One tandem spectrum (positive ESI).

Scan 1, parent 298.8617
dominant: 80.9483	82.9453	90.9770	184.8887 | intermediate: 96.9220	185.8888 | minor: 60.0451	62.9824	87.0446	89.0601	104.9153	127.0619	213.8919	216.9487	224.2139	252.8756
Likely inorganic or metal-containing ion. Eluted at 6.8 min.

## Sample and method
Organism: Homo sapiens
Acquired on: Q Exactive
Material: blood plasma
Dataset: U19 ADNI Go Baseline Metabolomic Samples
Tags: plasma
